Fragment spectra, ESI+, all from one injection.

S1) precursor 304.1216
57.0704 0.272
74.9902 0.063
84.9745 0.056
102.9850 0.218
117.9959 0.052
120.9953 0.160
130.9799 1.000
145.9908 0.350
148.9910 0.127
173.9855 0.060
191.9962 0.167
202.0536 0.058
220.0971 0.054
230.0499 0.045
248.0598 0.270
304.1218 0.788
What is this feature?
Tentative composition C13H22NO5S+. Confidence 0.54. RT = 265 s.
Peak formulas, by exact mass: 57.0704: C4H9+; 74.9902: C2H3OS+; 84.9745: C3HOS+; 102.9850: C3H3O2S+; 117.9959: C3H4NO2S+; 120.9953: C3H5O3S+; 130.9799: C4H3O3S+; 145.9908: C4H4NO3S+; 148.9910: C4H5O4S+; 173.9855: C5H4NO4S+; 191.9962: C5H6NO5S+; 202.0536: C8H12NO3S+; 220.0971: C12H14NO3+ (CH8O2S lost); 248.0598: C9H14NO5S+ (C4H8 lost); 304.1218: precursor

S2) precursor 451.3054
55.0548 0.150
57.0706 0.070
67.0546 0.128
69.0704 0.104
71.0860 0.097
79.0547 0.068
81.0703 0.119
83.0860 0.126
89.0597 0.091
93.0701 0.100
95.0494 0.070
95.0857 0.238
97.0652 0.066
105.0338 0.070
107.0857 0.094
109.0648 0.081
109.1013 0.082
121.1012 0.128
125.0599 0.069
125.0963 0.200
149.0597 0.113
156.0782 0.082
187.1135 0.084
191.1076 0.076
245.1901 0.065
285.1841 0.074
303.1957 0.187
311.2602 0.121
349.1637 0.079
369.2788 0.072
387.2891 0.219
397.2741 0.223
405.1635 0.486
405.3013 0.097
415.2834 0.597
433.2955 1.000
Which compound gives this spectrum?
Tentative composition C26H43O6+. Another ion of the same compound would help confirm this. Confidence 0.57. RT = 298 s.
Peak formulas, by exact mass: 55.0548: C4H7+; 57.0706: C4H9+; 67.0546: C5H7+; 69.0704: C5H9+; 71.0860: C5H11+; 79.0547: C6H7+; 81.0703: C6H9+; 83.0860: C6H11+; 93.0701: C7H9+; 95.0494: C6H7O+; 95.0857: C7H11+; 97.0652: C6H9O+; 105.0338: C7H5O+; 107.0857: C8H11+; 109.0648: C7H9O+; 109.1013: C8H13+; 121.1012: C9H13+; 125.0599: C7H9O2+; 125.0963: C8H13O+; 149.0597: C9H9O2+; 191.1076: C12H15O2+; 245.1901: C17H25O+; 303.1957: C19H27O3+; 369.2788: C25H37O2+ (CH6O4 lost); 387.2891: C25H39O3+ (CH2O2 + H2O lost); 397.2741: C26H37O3+ (3 H2O lost); 405.3013: C25H41O4+ (CH2O2 lost); 433.2955: C26H41O5+ (H2O lost)

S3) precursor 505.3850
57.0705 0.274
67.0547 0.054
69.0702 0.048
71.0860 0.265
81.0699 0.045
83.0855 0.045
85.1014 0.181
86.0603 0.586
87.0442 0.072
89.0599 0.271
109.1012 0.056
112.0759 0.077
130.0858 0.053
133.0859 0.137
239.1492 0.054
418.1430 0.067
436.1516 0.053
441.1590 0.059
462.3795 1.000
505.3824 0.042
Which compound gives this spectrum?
Neutral losses: HNCO to 462.3795. Low-mass fragments fit 133.0859 C6H13O3+, 112.0759 C6H10NO+, 109.1012 C8H13+, 89.0599 C4H9O2+, 87.0442 C4H7O2+, 86.0603 C4H8NO+, 85.1014 C6H13+, 71.0860 C5H11+, 67.0547 C5H7+. Often a marker: 89.0599 (polyethylene glycol unit); isomers are possible. Tentative formulas, best first: C26H53N2O7+ 0.21. RT = 321 s

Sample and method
Organism: Homo sapiens
Mass spectrometer: Q Exactive
Material: saliva swab
Method: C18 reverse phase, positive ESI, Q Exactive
Time: day 2
Clinical group: Staphylococcus aureus device infection
Treatment: bacteriophage therapy with antibiotics
Extract: methanol-water (4:1)
Data set: Bacteriophage
Tags: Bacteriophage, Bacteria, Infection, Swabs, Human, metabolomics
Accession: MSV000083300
